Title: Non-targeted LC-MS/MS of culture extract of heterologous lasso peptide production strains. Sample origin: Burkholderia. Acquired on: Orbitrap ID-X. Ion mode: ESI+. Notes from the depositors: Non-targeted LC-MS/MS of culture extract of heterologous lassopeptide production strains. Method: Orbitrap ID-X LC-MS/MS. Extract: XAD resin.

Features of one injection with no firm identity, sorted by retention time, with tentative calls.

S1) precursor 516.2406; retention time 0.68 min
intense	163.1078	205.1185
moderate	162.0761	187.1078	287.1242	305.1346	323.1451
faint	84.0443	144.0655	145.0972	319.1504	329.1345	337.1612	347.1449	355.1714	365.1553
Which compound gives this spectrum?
Fragments with one fitting formula: 163.1078 C6H15N2O3+, 145.0972 C6H13N2O2+, 84.0443 C4H6NO+.

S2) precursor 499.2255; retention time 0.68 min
intense	163.1079 [C6H15N2O3+]
moderate	144.0656 [C6H10NO3+]	162.0762 [C6H12NO4+]	187.1081 [C8H15N2O3+]	205.1189 [C8H17N2O4+]	338.1558 [C12H24N3O8+]
faint	84.0442 [C4H6NO+]	145.0970 [C6H13N2O2+]	177.0873 [C6H13N2O4+]	380.1693
Best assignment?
[M+H]+ of C18H34N4O12; a weak lead is NCC1OC(OC2C(N)CC(N)C(OC3OC(C(=O)O)C(O)C(N)C3O)C2O)C(O)C(O)C1O or something close to it. Class: Organooxygen compounds. Estimated probability 0.50.

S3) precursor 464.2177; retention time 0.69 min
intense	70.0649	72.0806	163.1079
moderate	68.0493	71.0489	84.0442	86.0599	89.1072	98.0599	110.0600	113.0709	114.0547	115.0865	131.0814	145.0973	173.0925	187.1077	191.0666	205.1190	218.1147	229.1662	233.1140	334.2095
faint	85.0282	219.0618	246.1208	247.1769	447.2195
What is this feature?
Fragments with one fitting formula: 173.0925 C7H13N2O3+, 163.1079 C6H15N2O3+, 145.0973 C6H13N2O2+, 131.0814 C5H11N2O2+, 115.0865 C5H11N2O+, 114.0547 C5H8NO2+, 113.0709 C5H9N2O+, 110.0600 C6H8NO+, 98.0599 C5H8NO+, 89.1072 C4H13N2+, 86.0599 C4H8NO+, 85.0282 C4H5O2+, 84.0442 C4H6NO+, 72.0806 C4H10N+, 71.0489 C4H7O+, 70.0649 C4H8N+, 68.0493 C4H6N+.

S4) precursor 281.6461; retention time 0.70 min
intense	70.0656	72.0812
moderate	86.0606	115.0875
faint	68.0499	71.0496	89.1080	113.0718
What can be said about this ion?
Fragments with one fitting formula: 72.0812 C4H10N+, 71.0496 C4H7O+, 70.0656 C4H8N+.

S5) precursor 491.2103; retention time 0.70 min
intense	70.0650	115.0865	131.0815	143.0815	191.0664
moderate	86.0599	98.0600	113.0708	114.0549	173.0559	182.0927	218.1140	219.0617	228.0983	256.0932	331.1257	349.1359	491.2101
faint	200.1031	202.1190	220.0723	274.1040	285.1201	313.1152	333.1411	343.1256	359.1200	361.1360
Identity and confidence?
Candidate ion formulas, none certain: C18H31N6O10+ (100% of fragment height). Fragments with one fitting formula: 173.0559 C6H9N2O4+, 143.0815 C6H11N2O2+, 131.0815 C5H11N2O2+, 115.0865 C5H11N2O+, 114.0549 C5H8NO2+, 113.0708 C5H9N2O+, 98.0600 C5H8NO+, 86.0599 C4H8NO+, 70.0650 C4H8N+.

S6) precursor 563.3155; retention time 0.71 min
intense	115.0867 [C5H11N2O+]	475.2165 [C18H31N6O9+ (C4H12N2 lost)]
moderate	89.1074 [C4H13N2+]	143.0819 [C6H11N2O2+]	182.0930 [C8H12N3O2+]	202.1195 [C8H16N3O3+]	256.0939	315.1319 [C14H21NO7+•]	333.1425 [C14H23NO8+•]	343.1261	563.3168 [precursor]
faint	98.0602 [C5H8NO+]	157.0975 [C7H13N2O2+]	163.1082 [C6H15N2O3+]	184.1087 [C8H14N3O2+]	191.0667	269.1252	274.1051 [C11H12N7O2+]	361.1373	421.2446	449.2366 [C17H33N6O8+]	457.2051
Which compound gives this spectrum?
Ion C22H43N8O9+, likely [M+H]+ of C22H42N8O9; structure open. Estimated probability 0.79.

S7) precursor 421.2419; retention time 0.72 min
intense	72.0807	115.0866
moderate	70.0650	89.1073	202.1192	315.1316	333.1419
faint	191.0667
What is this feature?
Candidate ion formulas, none certain: C16H33N6O7+ (100% of fragment height). Fragments with one fitting formula: 115.0866 C5H11N2O+, 89.1073 C4H13N2+, 72.0807 C4H10N+, 70.0650 C4H8N+.

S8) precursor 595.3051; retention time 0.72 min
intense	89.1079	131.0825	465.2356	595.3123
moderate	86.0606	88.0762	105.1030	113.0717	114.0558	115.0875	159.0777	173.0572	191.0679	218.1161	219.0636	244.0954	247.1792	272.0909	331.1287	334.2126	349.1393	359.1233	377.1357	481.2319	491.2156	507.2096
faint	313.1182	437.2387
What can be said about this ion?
Fragments with one fitting formula: 113.0717 C5H9N2O+, 105.1030 C4H13N2O+, 89.1079 C4H13N2+, 88.0762 C4H10NO+, 86.0606 C4H8NO+.

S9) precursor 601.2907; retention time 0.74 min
intense	328.1956	356.1903	487.2124 [C17H32N6NaO9+]	601.2917 [precursor]
moderate	241.1631 [C9H22N4NaO2+]	312.2009	459.2176	509.2804	527.2904 [C20H40N8NaO7+ (C2H2O3 lost)]
faint	124.9221	159.0529 [C7H8N2NaO+]	240.0953 [C8H15N3NaO4+]	268.0919	269.1584	281.1215	310.1849	326.1797	338.1804	385.2173	413.2105	469.2007	513.1909 [C18H30N6NaO10+ (C4H12N2 lost)]	583.2803 [C22H40N8NaO9+ (H2O lost)]
Identity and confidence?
Ion C22H42N8NaO10+, likely [M+Na]+ of C22H42N8O10; structure open. Another ion of the same compound would help confirm this. Estimated probability 0.77.

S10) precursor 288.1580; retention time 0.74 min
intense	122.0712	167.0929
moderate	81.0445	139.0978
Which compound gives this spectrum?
Candidate ion formulas, none certain: C13H18N7O+ (100% of fragment height). Fragments with one fitting formula: 167.0929 C7H11N4O+, 139.0978 C6H11N4+, 122.0712 C6H8N3+, 81.0445 C4H5N2+.

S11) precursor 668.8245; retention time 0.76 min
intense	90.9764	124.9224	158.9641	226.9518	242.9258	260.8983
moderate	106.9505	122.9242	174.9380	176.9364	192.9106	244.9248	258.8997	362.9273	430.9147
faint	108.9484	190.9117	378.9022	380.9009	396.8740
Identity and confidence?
Reads as inorganic or metal-containing ion. Estimated probability 0.65.

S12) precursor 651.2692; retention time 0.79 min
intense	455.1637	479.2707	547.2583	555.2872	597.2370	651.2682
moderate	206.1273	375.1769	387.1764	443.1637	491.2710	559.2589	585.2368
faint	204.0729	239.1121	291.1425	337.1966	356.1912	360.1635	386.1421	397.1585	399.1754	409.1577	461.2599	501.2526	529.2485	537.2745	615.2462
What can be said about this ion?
Candidate ion formulas, none certain: C36H40N2NaO8+ (97% of fragment height). Losses from the precursor: 3 H2O to 597.2370.

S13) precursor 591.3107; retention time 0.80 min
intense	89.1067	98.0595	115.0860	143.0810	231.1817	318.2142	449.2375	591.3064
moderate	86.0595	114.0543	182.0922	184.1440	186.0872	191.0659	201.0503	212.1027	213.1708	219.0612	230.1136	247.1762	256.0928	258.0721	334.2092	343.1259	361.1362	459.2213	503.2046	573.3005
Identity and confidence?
Losses from the precursor: H2O to 573.3005. Fragments with one fitting formula: 143.0810 C6H11N2O2+, 115.0860 C5H11N2O+, 89.1067 C4H13N2+, 86.0595 C4H8NO+.

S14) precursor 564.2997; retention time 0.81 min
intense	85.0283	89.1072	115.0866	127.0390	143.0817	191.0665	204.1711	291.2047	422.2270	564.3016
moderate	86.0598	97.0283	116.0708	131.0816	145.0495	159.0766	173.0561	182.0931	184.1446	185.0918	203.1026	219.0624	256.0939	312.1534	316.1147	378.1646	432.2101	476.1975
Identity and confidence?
Fragments with one fitting formula: 173.0561 C6H9N2O4+, 159.0766 C6H11N2O3+, 143.0817 C6H11N2O2+, 131.0816 C5H11N2O2+, 127.0390 C6H7O3+, 116.0708 C5H10NO2+, 115.0866 C5H11N2O+, 97.0283 C5H5O2+, 89.1072 C4H13N2+, 86.0598 C4H8NO+, 85.0283 C4H5O2+.

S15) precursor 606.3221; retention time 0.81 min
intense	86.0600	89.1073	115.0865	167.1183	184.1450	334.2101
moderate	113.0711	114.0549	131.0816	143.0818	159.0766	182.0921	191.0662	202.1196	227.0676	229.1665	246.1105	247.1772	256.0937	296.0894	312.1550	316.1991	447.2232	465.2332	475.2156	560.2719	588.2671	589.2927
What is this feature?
Candidate ion formulas, none certain: C27H48N3O12+ (92% of fragment height). Fragments with one fitting formula: 167.1183 C9H15N2O+, 159.0766 C6H11N2O3+, 143.0818 C6H11N2O2+, 131.0816 C5H11N2O2+, 115.0865 C5H11N2O+, 114.0549 C5H8NO2+, 113.0711 C5H9N2O+, 89.1073 C4H13N2+, 86.0600 C4H8NO+.
